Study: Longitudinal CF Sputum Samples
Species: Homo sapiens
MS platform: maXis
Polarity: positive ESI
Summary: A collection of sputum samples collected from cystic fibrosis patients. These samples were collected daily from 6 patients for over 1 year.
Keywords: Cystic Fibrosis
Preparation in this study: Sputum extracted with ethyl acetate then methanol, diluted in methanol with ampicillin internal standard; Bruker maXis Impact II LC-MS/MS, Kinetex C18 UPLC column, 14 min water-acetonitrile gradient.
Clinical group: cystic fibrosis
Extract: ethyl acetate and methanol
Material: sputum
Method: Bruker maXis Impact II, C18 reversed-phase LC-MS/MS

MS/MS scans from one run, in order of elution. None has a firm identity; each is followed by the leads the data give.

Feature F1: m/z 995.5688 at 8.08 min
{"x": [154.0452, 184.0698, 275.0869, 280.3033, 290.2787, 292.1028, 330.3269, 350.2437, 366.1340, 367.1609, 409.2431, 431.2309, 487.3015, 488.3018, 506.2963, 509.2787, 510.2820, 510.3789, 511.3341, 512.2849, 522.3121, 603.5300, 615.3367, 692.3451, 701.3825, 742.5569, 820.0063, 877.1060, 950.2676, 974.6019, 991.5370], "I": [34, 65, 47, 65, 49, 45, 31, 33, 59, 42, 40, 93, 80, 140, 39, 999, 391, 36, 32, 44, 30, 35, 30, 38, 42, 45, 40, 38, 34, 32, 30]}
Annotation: Ion C58H86NaO8P2+, likely [2M+Na]+ of C29H43O4P; structure open. Likely class: Organic phosphoric acids and derivatives. This ion alone may not settle the call.

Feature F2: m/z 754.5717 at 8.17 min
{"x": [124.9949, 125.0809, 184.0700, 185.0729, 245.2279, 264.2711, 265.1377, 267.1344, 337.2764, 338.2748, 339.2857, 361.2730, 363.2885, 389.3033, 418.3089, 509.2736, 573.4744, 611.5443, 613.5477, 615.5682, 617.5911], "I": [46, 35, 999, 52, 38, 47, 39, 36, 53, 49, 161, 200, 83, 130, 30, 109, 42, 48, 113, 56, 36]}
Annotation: Best ion formula, uncertain: C43H81NO7P+.

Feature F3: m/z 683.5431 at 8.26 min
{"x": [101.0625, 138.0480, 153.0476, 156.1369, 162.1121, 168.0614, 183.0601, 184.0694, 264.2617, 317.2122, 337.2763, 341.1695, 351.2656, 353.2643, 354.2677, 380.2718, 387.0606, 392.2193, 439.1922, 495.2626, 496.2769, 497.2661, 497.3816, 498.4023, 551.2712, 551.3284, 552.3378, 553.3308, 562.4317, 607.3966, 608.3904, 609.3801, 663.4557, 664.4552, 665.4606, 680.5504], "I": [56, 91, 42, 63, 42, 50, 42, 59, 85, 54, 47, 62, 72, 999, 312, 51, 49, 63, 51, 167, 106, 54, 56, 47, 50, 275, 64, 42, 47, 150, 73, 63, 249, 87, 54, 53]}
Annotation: The ion is C38H76NaO8+. This scan alone may not settle the call. Much of the strong signal is not assigned to this ion.

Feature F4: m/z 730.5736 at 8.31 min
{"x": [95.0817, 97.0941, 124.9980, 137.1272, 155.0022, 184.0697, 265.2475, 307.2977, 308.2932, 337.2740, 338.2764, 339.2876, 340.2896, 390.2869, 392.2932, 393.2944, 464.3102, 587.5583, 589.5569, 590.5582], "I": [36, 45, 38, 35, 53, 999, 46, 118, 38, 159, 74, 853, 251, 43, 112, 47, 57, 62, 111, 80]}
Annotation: The ion is C41H81NO7P+. Likely class: Glycerophospholipids.
Peak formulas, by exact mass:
- m/z 307.2977 C21H39O+
- m/z 337.2740 C21H37O3+
- m/z 339.2876 C21H39O3+
- m/z 464.3102 C23H47NO6P+
- m/z 589.5569 C39H73O3+
- m/z 590.5582 C35H77NO3P+

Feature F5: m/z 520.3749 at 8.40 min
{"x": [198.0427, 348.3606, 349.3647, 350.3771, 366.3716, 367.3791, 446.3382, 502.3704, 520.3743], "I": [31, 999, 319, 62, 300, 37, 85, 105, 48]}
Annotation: Likely the lipid LPE O-22:2 (C27H54NO6P, [M+H]+). This scan alone may not settle the call.
Peak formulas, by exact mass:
- m/z 348.3606 C24H46N+
- m/z 350.3771 C24H48N+
- m/z 366.3716 C24H48NO+
- m/z 446.3382 C24H49NO4P+ loss of C3H6O2
- m/z 520.3743 precursor

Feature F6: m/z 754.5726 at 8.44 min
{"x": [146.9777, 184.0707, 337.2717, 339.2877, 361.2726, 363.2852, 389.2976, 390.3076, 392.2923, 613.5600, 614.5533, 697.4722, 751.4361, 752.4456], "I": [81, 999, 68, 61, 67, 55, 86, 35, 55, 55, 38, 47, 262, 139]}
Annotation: Best ion formula, uncertain: C43H81NO7P+.

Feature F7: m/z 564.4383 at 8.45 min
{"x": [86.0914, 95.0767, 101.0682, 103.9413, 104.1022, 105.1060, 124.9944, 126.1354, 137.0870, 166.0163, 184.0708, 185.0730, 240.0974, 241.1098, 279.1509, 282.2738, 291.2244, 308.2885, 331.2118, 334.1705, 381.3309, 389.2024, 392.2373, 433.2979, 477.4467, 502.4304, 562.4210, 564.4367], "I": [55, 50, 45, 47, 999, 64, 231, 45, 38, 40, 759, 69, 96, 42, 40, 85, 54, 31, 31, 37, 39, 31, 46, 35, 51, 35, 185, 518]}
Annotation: Best ion formula, uncertain: C30H63NO6P+. This scan alone may not settle the call. Much of the strong signal is not assigned to this ion.

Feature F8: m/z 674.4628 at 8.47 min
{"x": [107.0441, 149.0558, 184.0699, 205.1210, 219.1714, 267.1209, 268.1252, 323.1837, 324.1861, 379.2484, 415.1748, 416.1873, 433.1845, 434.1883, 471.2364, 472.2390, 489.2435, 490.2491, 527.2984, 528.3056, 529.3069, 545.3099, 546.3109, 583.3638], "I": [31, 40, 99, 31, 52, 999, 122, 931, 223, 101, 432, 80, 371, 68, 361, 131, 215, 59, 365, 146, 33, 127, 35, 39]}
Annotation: [M+NH4]+ of C39H60O8, probably CC(C)(C)c1cc(CCC(=O)OCC(CO)(CO)COC(=O)CCc2cc(C(C)(C)C)c(O)c(C(C)(C)C)c2)cc(C(C)(C)C)c1O.
Structure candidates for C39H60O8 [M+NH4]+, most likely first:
- CC(C)(C)c1cc(CCC(=O)OCC(CO)(CO)COC(=O)CCc2cc(C(C)(C)C)c(O)c(C(C)(C)C)c2)cc(C(C)(C)C)c1O (0.78)
- something else (0.22)
Peak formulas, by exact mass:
- m/z 267.1209 C14H19O5+
- m/z 323.1837 C18H27O5+
- m/z 379.2484 C22H35O5+
- m/z 433.1845 C23H29O8+
- m/z 489.2435 C27H37O8+
- m/z 545.3099 C31H45O8+
